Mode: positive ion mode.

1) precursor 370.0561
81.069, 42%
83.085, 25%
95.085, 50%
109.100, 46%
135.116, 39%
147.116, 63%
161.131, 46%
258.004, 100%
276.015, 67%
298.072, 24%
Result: Small ions: 161.131 C12H17+, 147.116 C11H15+, 135.116 C10H15+, 109.100 C8H13+, 95.085 C7H11+, 83.085 C6H11+, 81.069 C6H9+. No confident formula. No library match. RT 7.8 min.

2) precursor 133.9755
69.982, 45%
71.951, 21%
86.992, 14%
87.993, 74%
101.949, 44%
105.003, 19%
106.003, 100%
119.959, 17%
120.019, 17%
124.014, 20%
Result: Precursor loses CH4O to 101.949. No confident formula. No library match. RT 7.7 min.

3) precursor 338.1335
55.054, 5% (C4H7+)
70.028, 14% (C3H4NO+)
99.055, 6% (C4H7N2O+)
120.080, 100% (C8H10N+)
127.049, 17% (C5H7N2O2+)
145.060, 21% (C5H9N2O3+ (C10H11NO3 lost))
166.085, 48% (C9H12NO2+ (C6H8N2O4 lost))
173.055, 9% (C6H9N2O4+ (C9H11NO2 lost))
177.101, 11% (C10H13N2O+ (C5H7NO5 lost))
274.118, 10%
Result: [M+H]+ of C15H19N3O6; a weak lead is Asp-Gly-Phe, NC(CC(=O)O)C(=O)NCC(=O)NC(Cc1ccccc1)C(=O)O or something close to it. Estimated probability 0.64. RT 7.5 min.
Possible structures for C15H19N3O6 [M+H]+ (probability): Asp-Gly-Phe, NC(CC(=O)O)C(=O)NCC(=O)NC(Cc1ccccc1)C(=O)O: 0.64; something else: 0.36

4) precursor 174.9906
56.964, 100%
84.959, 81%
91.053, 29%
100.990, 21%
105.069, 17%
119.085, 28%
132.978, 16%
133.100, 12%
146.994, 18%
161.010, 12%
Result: Precursor loses C2H2O3 to 100.990. No confident formula. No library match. RT 7.6 min.

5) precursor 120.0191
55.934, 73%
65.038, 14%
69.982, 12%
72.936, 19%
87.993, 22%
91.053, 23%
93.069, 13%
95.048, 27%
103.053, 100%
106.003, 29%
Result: Precursor loses CH4O to 87.993. Small ions: 65.038 C5H5+. No confident formula. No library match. RT 7.7 min.

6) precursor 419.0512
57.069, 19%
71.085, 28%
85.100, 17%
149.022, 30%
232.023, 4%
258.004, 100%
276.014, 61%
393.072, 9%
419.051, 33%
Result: Small ions: 85.100 C6H13+, 71.085 C5H11+, 57.069 C4H9+. No confident formula. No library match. RT 7.8 min.

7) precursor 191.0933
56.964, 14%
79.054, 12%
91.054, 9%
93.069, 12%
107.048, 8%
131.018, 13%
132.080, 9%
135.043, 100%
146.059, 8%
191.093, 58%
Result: Reads as calcium adduct ion (CaC5H17N3O2+). Estimated probability 0.51. RT 7.7 min.

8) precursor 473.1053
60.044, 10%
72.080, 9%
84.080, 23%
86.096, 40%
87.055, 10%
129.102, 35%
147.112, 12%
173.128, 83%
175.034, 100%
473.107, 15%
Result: Small ions: 173.128 C8H17N2O2+, 147.112 C6H15N2O2+, 129.102 C6H13N2O+, 87.055 C3H7N2O+, 86.096 C5H12N+, 84.080 C5H10N+, 72.080 C4H10N+, 60.044 C2H6NO+. Often a marker: 86.096 (leucine or isoleucine immonium), 84.080 (lysine or pipecolate immonium); isomers are possible. No confident formula. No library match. RT 7.7 min.

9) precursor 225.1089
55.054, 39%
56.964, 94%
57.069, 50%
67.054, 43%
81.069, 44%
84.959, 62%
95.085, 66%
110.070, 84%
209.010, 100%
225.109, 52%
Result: Tentative composition C10H18NaO4+. RT 7.7 min.

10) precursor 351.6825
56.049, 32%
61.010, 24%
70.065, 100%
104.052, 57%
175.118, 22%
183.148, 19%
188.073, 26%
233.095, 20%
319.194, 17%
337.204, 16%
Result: Small ions: 70.065 C4H8N+, 56.049 C3H6N+. Often a marker: 70.065 (proline immonium); isomers are possible. No confident formula. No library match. RT 7.7 min.

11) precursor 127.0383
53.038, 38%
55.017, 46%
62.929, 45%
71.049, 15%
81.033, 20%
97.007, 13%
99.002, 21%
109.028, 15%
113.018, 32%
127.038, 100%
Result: Ion formula C6H7O3+; adduct and structure open. This scan alone may not settle the call. RT 7.7 min.

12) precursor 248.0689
82.052, 8%
95.048, 10% (C6H7O+ (C2H7N3O3S lost))
105.033, 100% (C7H5O+ (CH9N3O3S lost))
110.083, 9%
121.031, 63% (C4H9O2S+ (*CCS(=O)(=O)CC))
128.045, 27% (C4H6N3O2+ (*n1c([N+](=O)[O-])cnc1C))
130.007, 5% (C3H4N3OS+ (C5H10O3 lost))
248.069, 32% (C8H14N3O4S+ precursor)
Result: [M+H]+ of C8H13N3O4S, probably tinidazole, CCS(=O)(=O)CCn1c([N+](=O)[O-])cnc1C. Likely class: Azoles. Estimated probability 0.86. RT 7.8 min.
Possible structures for C8H13N3O4S [M+H]+ (probability): tinidazole, CCS(=O)(=O)CCn1c([N+](=O)[O-])cnc1C: 0.86; something else: 0.14

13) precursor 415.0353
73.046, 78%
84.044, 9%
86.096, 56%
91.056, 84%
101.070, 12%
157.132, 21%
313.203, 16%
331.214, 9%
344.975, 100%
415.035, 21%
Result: Small ions: 157.132 C8H17N2O+, 101.070 C4H9N2O+, 86.096 C5H12N+, 84.044 C4H6NO+. Often a marker: 86.096 (leucine or isoleucine immonium); isomers are possible. No confident formula. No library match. RT 7.6 min.

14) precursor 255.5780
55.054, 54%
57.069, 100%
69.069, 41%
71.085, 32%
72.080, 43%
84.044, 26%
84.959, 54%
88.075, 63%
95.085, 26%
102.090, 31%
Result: Small ions: 55.054 C4H7+. No confident formula. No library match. RT 7.5 min.

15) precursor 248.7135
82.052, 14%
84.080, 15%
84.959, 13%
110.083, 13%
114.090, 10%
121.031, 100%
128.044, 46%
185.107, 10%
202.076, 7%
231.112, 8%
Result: No confident formula. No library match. RT 7.4 min.

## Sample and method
Organism or sample type: Homo sapiens
Mass spectrometer: Orbitrap Fusion Lumos
Sample metadata: extract: cold ethanol protein precipitation; method: C18 HSS T3, positive mode; group: suite 3 material B; material: plasma (NIST RM 8231 suite)
Project: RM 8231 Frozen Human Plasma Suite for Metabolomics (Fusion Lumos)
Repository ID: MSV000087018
